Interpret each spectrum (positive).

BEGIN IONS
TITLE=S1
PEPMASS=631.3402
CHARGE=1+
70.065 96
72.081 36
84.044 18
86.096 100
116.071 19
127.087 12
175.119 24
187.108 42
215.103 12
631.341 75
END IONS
Fragments with one fitting formula: 127.087 C6H11N2O+, 116.071 C5H10NO2+, 86.096 C5H12N+, 84.044 C4H6NO+, 72.081 C4H10N+, 70.065 C4H8N+. Possible markers: 86.096 (leucine or isoleucine immonium), 84.044 (glutamate or glutamine fragment), 70.065 (proline immonium). Formula: undetermined. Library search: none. RT 123 s.

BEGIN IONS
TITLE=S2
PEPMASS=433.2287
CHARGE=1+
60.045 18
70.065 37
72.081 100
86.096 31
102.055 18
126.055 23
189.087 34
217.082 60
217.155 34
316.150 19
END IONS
Likely formula C18H32N4O8 ([M+H]+, ion C18H33N4O8+). Class: Polypeptides. RT 122 s.
Peaks:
  60.045 C2H6NO+
  70.065 C4H8N+
  72.081 C4H10N+
  86.096 C5H12N+
  102.055 C4H8NO2+
  126.055 C6H8NO2+
  189.087 C7H13N2O4+
  217.082 C8H13N2O5+
  217.155 C10H21N2O3+
  316.150 C13H22N3O6+ loss of C5H11NO2

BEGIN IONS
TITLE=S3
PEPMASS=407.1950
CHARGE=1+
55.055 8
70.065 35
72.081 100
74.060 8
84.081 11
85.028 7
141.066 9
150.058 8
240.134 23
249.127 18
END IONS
Tentative composition C16H31N4O6S+. RT 120 s.
Peaks:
  55.055 C4H7+
  70.065 C4H8N+
  72.081 C4H10N+
  74.060 C3H8NO+
  84.081 C5H10N+
  85.028 C4H5O2+
  141.066 C6H9N2O2+
  150.058 C5H12NO2S+
  240.134 C11H18N3O3+ loss of C5H13NO3S
  249.127 C10H21N2O3S+ loss of C6H10N2O3

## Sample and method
Organism: Mus musculus
MS platform: Q Exactive
Treatment: uninfected control
Method: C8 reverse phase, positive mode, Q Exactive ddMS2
Material: small intestine contents
Time: 89 days post infection
Project: Mice GIMap Small-Intestine Positive
